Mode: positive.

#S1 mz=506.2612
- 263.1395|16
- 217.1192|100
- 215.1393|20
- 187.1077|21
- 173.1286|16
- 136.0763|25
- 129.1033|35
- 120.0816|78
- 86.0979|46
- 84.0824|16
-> C24H36N5O7+; most likely C24H35N5O7 as [M+H]+. No structure assigned. Retention time: 3.8 min.
Assigned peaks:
263.1395 C14H19N2O3+
217.1192 C9H17N2O4+
215.1393 C10H19N2O3+
187.1077 C8H15N2O3+
173.1286 C8H17N2O2+
136.0763 C8H10NO+
129.1033 C6H13N2O+
120.0816 C8H10N+
Ranked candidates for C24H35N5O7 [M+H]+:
CC(N)C(=O)NC(C)C(=O)NC(Cc1ccccc1)C(=O)N1CCCC1C(=O)NC(C(=O)O)C(C)O (in silico), p=0.07
CC(NC(=O)C(N)Cc1ccccc1)C(=O)NC(C)C(=O)N1CCCC1C(=O)NC(C(=O)O)C(C)O (in silico), p=0.04
something else, p=0.89

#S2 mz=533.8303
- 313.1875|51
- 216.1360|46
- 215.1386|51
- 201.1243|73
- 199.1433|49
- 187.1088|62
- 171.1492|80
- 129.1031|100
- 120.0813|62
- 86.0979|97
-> By mass alone: 129.1031 C6H13N2O+, 120.0813 C8H10N+. Commonly read as 120.0813 (phenylalanine immonium), though other structures fit. Retention time: 4.0 min.

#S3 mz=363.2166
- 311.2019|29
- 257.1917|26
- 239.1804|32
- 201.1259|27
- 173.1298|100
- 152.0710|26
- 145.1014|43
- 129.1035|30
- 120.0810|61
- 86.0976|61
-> By mass alone: 145.1014 C11H13+, 129.1035 C6H13N2O+, 120.0810 C8H10N+, 86.0976 C5H12N+. Commonly read as 120.0810 (phenylalanine immonium), 86.0976 (leucine or isoleucine immonium), though other structures fit. Retention time: 4.1 min.

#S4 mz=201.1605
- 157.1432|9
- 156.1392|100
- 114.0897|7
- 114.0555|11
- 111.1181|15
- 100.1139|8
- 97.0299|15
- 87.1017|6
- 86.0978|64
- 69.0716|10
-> Best ion formula, uncertain: C10H21N2O2+. This spectrum alone may not be enough to confirm it. Retention time: 4.1 min.
Assigned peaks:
156.1392 C9H18NO+ loss of CH3NO
114.0555 C5H8NO2+ loss of C5H13N
111.1181 C8H15+ loss of C2H6N2O2
86.0978 C5H12N+ loss of C5H9NO2

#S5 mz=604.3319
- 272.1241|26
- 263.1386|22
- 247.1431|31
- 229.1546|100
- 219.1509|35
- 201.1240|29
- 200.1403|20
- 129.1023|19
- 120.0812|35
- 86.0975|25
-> Best ion formula, uncertain: C30H46N5O8+. A better scan would help confirm this. Retention time: 4.3 min.
Assigned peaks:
272.1241 C11H18N3O5+
219.1509 C13H19N2O+
201.1240 C9H17N2O3+
200.1403 C9H18N3O2+
129.1023 C6H13N2O+
120.0812 C8H10N+
86.0975 C5H12N+

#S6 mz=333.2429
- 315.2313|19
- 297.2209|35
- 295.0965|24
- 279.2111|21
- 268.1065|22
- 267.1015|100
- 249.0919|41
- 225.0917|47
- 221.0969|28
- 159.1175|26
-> C21H33O3+; most likely C21H32O3 as [M+H]+. No structure assigned. Much of the strong signal is not assigned to this ion. Retention time: 4.5 min.

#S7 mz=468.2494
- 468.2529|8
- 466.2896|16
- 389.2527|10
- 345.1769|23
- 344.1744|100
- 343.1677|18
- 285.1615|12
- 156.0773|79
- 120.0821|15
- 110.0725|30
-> By mass alone: 156.0773 C6H10N3O2+, 120.0821 C8H10N+. Retention time: 4.6 min.

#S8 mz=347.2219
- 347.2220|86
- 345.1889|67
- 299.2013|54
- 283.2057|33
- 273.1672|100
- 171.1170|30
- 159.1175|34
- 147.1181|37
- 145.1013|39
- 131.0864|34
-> The ion is C21H31O4+. Retention time: 4.6 min.
Assigned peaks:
347.2220 C21H31O4+ precursor
299.2013 C20H27O2+ loss of CH4O2
283.2057 C20H27O+ loss of CH2O2 + H2O
171.1170 C13H15+ loss of C8H16O4
159.1175 C12H15+ loss of C9H16O4
147.1181 C11H15+
145.1013 C11H13+
131.0864 C10H11+
Ranked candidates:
CC12CCC(O)CC1=CCC1C2CCC2(C)C1CC1OC12C(=O)CO as [M+H]+, p=0.29
11beta,17alpha,21-Trihydroxypregnenolone, CC12CCC(O)CC1=CCC1C2C(O)CC2(C)C1CCC2(O)C(=O)CO as [M+H-H2O]+, p=0.05
CC1OC(=O)C23CCC4C(CC=C5CC(O)CCC54C)C2(O)CCC13 as [M+H]+, p=0.04
something else, p=0.62

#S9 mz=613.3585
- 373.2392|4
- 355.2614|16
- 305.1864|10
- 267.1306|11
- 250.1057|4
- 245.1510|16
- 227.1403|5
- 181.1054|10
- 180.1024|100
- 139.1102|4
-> Best ion formula, uncertain: C33H49N4O7+. A better scan would help confirm this. Retention time: 5.4 min.
Assigned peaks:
355.2614 C19H35N2O4+
305.1864 C17H25N2O3+
267.1306 C8H19N4O6+
245.1510 C11H21N2O4+
227.1403 C11H19N2O3+
180.1024 C10H14NO2+

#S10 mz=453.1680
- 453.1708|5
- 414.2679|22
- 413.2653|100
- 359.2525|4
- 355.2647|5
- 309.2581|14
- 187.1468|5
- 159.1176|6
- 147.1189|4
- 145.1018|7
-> By mass alone: 159.1176 C12H15+, 145.1018 C11H13+. Retention time: 6.5 min.

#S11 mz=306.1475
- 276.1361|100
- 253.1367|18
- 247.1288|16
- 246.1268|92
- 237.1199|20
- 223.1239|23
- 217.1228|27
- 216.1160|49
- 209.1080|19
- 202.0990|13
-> Losses from the precursor: C2H4O2 to 246.1268. Candidate ion formulas, none certain: C13H25NO5P+ (score 0.27, explains 59%). Retention time: 6.7 min.

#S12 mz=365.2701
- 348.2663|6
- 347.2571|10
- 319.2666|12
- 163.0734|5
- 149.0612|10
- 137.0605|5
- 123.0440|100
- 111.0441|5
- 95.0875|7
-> C22H37O4+; most likely C22H36O4 as [M+H]+. No structure assigned. Retention time: 7.3 min.
Assigned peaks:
149.0612 C9H9O2+
137.0605 C8H9O2+
123.0440 C7H7O2+
111.0441 C6H7O2+

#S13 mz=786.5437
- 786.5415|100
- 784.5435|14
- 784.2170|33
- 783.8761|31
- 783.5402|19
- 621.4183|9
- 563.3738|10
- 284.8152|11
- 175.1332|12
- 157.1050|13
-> Unknown. Retention time: 10.0 min.

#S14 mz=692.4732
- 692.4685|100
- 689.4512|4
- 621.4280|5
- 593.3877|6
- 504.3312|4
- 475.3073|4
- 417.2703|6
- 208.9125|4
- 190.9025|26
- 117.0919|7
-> By mass alone: 117.0919 C6H13O2+. Retention time: 11.1 min.

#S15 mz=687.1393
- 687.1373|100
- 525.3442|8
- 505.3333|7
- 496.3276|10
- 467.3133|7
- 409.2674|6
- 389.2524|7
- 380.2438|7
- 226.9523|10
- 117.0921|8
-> By mass alone: 117.0921 C6H13O2+. Retention time: 12.1 min.

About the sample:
Source: Rattus norvegicus
Mass spectrometer: impact
Sample metadata: method: C18 reversed-phase UHPLC, positive mode, Bruker maXis Impact; material: cecal content
